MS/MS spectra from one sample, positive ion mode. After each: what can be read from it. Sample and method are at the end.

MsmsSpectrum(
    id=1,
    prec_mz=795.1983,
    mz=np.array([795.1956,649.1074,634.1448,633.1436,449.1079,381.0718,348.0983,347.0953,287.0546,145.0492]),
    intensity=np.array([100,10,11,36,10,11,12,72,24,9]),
    label=["precursor","","","","C21H21O11+","","","C12H20NaO10+","C15H11O6+","C6H9O4+"]
)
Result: [M+Na]+ of C33H40O21; a weak lead is O=c1c(OC2OC(CO)C(O)C(O)C2O)c(-c2ccc(O)cc2)oc2cc(OC3OC(CO)C(O)C(O)C3OC3OC(CO)C(O)C(O)C3O)cc(O)c12 or something close to it. Class: Flavonoids. Confidence 0.52. tR 2.9 min.
Possible structures for C33H40O21 [M+Na]+ (probability): Kaempferol 3-sophoroside-7-glucoside, O=c1c(OC2OC(CO)C(O)C(O)C2OC2OC(CO)C(O)C(O)C2O)c(-c2ccc(O)cc2)oc2cc(OC3OC(CO)C(O)C(O)C3O)cc(O)c12, p=0.07 | O=c1c(OC2OC(CO)C(O)C(O)C2O)c(-c2ccc(O)cc2)oc2cc(OC3OC(CO)C(O)C(O)C3OC3OC(CO)C(O)C(O)C3O)cc(O)c12, p=0.05 | something else, p=0.88

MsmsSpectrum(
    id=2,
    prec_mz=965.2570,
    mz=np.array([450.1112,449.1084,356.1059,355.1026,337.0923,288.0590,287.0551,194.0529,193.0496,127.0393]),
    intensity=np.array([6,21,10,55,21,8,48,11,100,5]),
    label=["","C21H21O11+","","C16H19O9+","C16H17O8+","","C15H11O6+","","C10H9O4+","C6H7O3+"]
)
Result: [M+H]+ of C43H48O25; a weak lead is COc1cc(C=CC(=O)OC2C(OC3C(Oc4c(-c5ccc(O)cc5)oc5cc(OC6OC(CO)C(O)C(O)C6O)cc(O)c5c4=O)OC(CO)C(O)C3O)OC(CO)C(O)C2O)cc(O)c1O or something close to it. Class: Flavonoids. Confidence 0.53. tR 3.1 min.
Possible structures for C43H48O25 [M+H]+ (probability): COc1cc(C=CC(=O)OC2C(OC3C(Oc4c(-c5ccc(O)cc5)oc5cc(OC6OC(CO)C(O)C(O)C6O)cc(O)c5c4=O)OC(CO)C(O)C3O)OC(CO)C(O)C2O)cc(O)c1O, p=0.15 | something else, p=0.85

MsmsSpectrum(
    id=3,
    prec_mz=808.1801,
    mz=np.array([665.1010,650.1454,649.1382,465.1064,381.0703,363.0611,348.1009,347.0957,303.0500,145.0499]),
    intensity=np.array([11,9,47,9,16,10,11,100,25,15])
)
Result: No confident formula. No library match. tR 2.6 min.

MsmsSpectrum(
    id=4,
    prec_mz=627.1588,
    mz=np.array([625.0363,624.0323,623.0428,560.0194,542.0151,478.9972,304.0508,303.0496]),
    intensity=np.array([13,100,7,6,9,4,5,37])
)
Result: Tentative composition C27H31O17+. Some main peaks are unassigned, so the spectrum may be mixed. tR 2.7 min.

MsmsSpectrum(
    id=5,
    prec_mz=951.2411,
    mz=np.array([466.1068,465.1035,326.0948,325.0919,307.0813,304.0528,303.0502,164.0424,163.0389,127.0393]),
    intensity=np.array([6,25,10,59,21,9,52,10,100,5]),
    label=["","C21H21O12+","","C15H17O8+","C15H15O7+","","C15H11O7+","","C9H7O3+","C6H7O3+"]
)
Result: [M+H]+ of C42H46O25; a weak lead is O=C(C=Cc1ccc(O)c(O)c1)OCC1OC(OC2C(Oc3c(-c4ccc(O)c(O)c4)oc4cc(OC5OC(CO)C(O)C(O)C5O)cc(O)c4c3=O)OC(CO)C(O)C2O)C(O)C(O)C1O or something close to it. Class: Flavonoids. Confidence 0.53. tR 3.0 min.
Possible structures for C42H46O25 [M+H]+ (probability): O=C(C=Cc1ccc(O)c(O)c1)OCC1OC(OC2C(Oc3c(-c4ccc(O)c(O)c4)oc4cc(OC5OC(CO)C(O)C(O)C5O)cc(O)c4c3=O)OC(CO)C(O)C2O)C(O)C(O)C1O, p=0.17 | Quercetin 3-(2-caffeoylsophoroside) 7-glucoside, O=C(C=Cc1ccc(O)c(O)c1)OC1C(OC2C(Oc3c(-c4ccc(O)c(O)c4)oc4cc(OC5OC(CO)C(O)C(O)C5O)cc(O)c4c3=O)OC(CO)C(O)C2O)OC(CO)C(O)C1O, p=0.08 | O=C(C=Cc1ccc(O)c(O)c1)OCC1OC(Oc2c(-c3ccc(O)c(O)c3)oc3cc(OC4OC(CO)C(O)C(O)C4O)cc(O)c3c2=O)C(OC2OC(CO)C(O)C(O)C2O)C(O)C1O (in silico), p=0.04 | something else, p=0.71

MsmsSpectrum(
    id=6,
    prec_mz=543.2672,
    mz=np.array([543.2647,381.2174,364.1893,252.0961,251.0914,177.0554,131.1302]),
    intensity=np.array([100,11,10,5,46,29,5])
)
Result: Candidate ion formulas, none certain: C27H40N2NaO8+ (score 0.21, explains 100%). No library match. tR 1.7 min.

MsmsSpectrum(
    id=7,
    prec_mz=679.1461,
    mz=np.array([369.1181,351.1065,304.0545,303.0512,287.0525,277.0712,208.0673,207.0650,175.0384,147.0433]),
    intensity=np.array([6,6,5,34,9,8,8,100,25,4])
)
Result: No confident formula. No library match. tR 3.9 min.

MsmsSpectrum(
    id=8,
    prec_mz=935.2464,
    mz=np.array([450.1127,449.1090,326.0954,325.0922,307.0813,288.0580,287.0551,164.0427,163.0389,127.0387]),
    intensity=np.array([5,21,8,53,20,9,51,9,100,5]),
    label=["","C21H21O11+","","C15H17O8+","C15H15O7+","","C15H11O6+","","C9H7O3+","C6H7O3+"]
)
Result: [M+H]+ of C42H46O24; a weak lead is O=C(C=Cc1ccc(O)c(O)c1)OC1C(OC2C(Oc3c(-c4ccc(O)cc4)oc4cc(OC5OC(CO)C(O)C(O)C5O)cc(O)c4c3=O)OC(CO)C(O)C2O)OC(CO)C(O)C1O or something close to it. Class: Flavonoids. Confidence 0.53. tR 3.2 min.
Possible structures for C42H46O24 [M+H]+ (probability): O=C(C=Cc1ccc(O)c(O)c1)OC1C(OC2C(Oc3c(-c4ccc(O)cc4)oc4cc(OC5OC(CO)C(O)C(O)C5O)cc(O)c4c3=O)OC(CO)C(O)C2O)OC(CO)C(O)C1O, p=0.36 | O=C(C=Cc1ccc(O)c(O)c1)OC1C(O)C(CO)OC(OC2C(Oc3c(-c4ccc(O)cc4)oc4cc(OC5OC(CO)C(O)C(O)C5O)cc(O)c4c3=O)OC(CO)C(O)C2O)C1O, p=0.06 | O=C(C=Cc1ccc(O)c(O)c1)OCC1OC(OC2C(Oc3c(-c4ccc(O)cc4)oc4cc(OC5OC(CO)C(O)C(O)C5O)cc(O)c4c3=O)OC(CO)C(O)C2O)C(O)C(O)C1O, p=0.06 | O=C(C=Cc1ccc(O)c(O)c1)OCC1OC(Oc2c(-c3ccc(O)cc3)oc3cc(OC4OC(CO)C(O)C(O)C4O)cc(O)c3c2=O)C(OC2OC(CO)C(O)C(O)C2O)C(O)C1O, p=0.06 | something else, p=0.46

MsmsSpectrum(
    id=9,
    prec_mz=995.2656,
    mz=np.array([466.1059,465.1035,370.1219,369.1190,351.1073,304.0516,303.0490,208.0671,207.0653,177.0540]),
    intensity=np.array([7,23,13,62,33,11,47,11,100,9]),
    label=["","C21H21O12+","","C17H21O9+","C17H19O8+","","C15H11O7+","","C11H11O4+","C10H9O3+"]
)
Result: [M+H]+ of C44H50O26; a weak lead is COc1cc(C=CC(=O)OCC2OC(OC3C(Oc4c(-c5ccc(O)c(O)c5)oc5cc(OC6OC(CO)C(O)C(O)C6O)cc(O)c5c4=O)OC(CO)C(O)C3O)C(O)C(O)C2O)cc(OC)c1O or something close to it. Class: Flavonoids. Confidence 0.52. tR 3.2 min.
Possible structures for C44H50O26 [M+H]+ (probability): COc1cc(C=CC(=O)OC2C(OC3C(Oc4c(-c5ccc(O)c(O)c5)oc5cc(OC6OC(CO)C(O)C(O)C6O)cc(O)c5c4=O)OC(CO)C(O)C3O)OC(CO)C(O)C2O)cc(OC)c1O, p=0.13 | COc1cc(C=CC(=O)OCC2OC(OC3C(Oc4c(-c5ccc(O)c(O)c5)oc5cc(OC6OC(CO)C(O)C(O)C6O)cc(O)c5c4=O)OC(CO)C(O)C3O)C(O)C(O)C2O)cc(OC)c1O, p=0.07 | COc1cc(C=CC(=O)OC2C(OCC3OC(Oc4cc(O)c5c(=O)c(OC6OC(CO)C(O)C(O)C6O)c(-c6ccc(O)c(O)c6)oc5c4)C(O)C(O)C3O)OC(CO)C(O)C2O)cc(OC)c1O, p=0.06 | COc1cc(C=CC(=O)OCC2OC(OC3C(Oc4c(-c5ccc(O)c(O)c5)oc5cc(O)cc(O)c5c4=O)OC(CO)C(O)C3O)C(OC3OC(CO)C(O)C(O)C3O)C(O)C2O)cc(OC)c1O (in silico), p=0.03 | something else, p=0.71

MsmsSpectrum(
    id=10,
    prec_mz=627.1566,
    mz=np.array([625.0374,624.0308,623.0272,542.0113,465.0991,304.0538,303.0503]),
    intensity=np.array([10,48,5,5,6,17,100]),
    label=["","","","","","","C15H11O7+"]
)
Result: [M+H]+ of C27H30O17; a weak lead is Quercetin-3,4'-O-di-beta-glucoside, O=c1c(OC2OC(CO)C(O)C(O)C2O)c(-c2ccc(OC3OC(CO)C(O)C(O)C3O)c(O)c2)oc2cc(O)cc(O)c12 or something close to it. This ion alone may not settle the call. Confidence 0.61. tR 3.1 min.

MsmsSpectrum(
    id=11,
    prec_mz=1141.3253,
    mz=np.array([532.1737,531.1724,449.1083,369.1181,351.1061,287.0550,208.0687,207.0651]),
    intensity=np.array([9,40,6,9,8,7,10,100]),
    label=["","","C21H21O11+","C17H21O9+","C17H19O8+","C15H11O6+","","C11H11O4+"]
)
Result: [M+H]+ of C50H60O30; a weak lead is COc1cc(C=CC(=O)OC2C(OC3C(Oc4c(-c5ccc(O)cc5)oc5cc(OC6OC(CO)C(OC7OC(CO)C(O)C(O)C7O)C(O)C6O)cc(O)c5c4=O)OC(CO)C(O)C3O)OC(CO)C(O)C2O)cc(OC)c1O or something close to it. Confidence 0.50. tR 3.3 min.

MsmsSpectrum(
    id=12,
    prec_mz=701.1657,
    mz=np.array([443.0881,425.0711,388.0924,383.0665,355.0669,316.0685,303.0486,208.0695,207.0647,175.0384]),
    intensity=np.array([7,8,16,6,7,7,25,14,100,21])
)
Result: No confident formula. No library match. tR 3.9 min.

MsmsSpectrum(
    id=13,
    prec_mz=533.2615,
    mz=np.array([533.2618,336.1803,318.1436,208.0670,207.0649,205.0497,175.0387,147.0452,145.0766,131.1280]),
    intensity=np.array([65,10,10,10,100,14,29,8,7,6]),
    label=["precursor","","","","C11H11O4+","C11H9O4+","C10H7O3+","","",""]
)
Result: C25H41O12+; most likely C25H40O12 as [M+H]+. No structure assigned. A better scan would help confirm this. Confidence 0.71. tR 3.7 min.

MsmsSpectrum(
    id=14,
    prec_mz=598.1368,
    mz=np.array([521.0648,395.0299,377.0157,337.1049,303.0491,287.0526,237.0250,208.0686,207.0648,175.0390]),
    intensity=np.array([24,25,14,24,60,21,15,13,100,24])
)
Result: Candidate ion formulas, none certain: C21H32N3O13S2+ (score 0.10, explains 96%). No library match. tR 3.2 min.

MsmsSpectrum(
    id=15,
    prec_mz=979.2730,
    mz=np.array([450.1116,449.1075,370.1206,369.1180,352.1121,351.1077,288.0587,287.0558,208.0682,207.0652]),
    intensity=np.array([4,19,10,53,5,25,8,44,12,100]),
    label=["","C21H21O11+","","C17H21O9+","","C17H19O8+","","C15H11O6+","","C11H11O4+"]
)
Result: [M+H]+ of C44H50O25; a weak lead is COc1cc(C=CC(=O)OC2C(OC3C(Oc4c(-c5ccc(O)cc5)oc5cc(OC6OC(CO)C(O)C(O)C6O)cc(O)c5c4=O)OC(CO)C(O)C3O)OC(CO)C(O)C2O)cc(OC)c1O or something close to it. Class: Flavonoids. Confidence 0.53. tR 3.3 min.
Possible structures for C44H50O25 [M+H]+ (probability): COc1cc(C=CC(=O)OC2C(OC3C(Oc4c(-c5ccc(O)cc5)oc5cc(OC6OC(CO)C(O)C(O)C6O)cc(O)c5c4=O)OC(CO)C(O)C3O)OC(CO)C(O)C2O)cc(OC)c1O, p=0.11 | COc1cc(C=CC(=O)OC2C(Oc3c(-c4ccc(O)cc4)oc4cc(OC5OC(CO)C(O)C(O)C5OC5OC(CO)C(O)C(O)C5O)cc(O)c4c3=O)OC(CO)C(O)C2O)cc(OC)c1O, p=0.10 | COc1cc(C=CC(=O)OCC2OC(OC3C(Oc4c(-c5ccc(O)cc5)oc5cc(OC6OC(CO)C(O)C(O)C6O)cc(O)c5c4=O)OC(CO)C(O)C3O)C(O)C(O)C2O)cc(OC)c1O, p=0.04 | something else, p=0.75

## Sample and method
Source given for the study: food metagenome
Instrument: maXis
Preparation in this study: Global FoodOmics ethanol extraction; C18 reversed-phase UHPLC; Bruker maXis Impact QTOF, positive polarity data-dependent LC-MS/MS.
This injection: food type: Kale_raw; setting: food; method: C18 RP-UHPLC, positive mode, Bruker maXis Impact; material: Garden kale (can't remember if this one was from seed or starter); extract: ethanol
Project: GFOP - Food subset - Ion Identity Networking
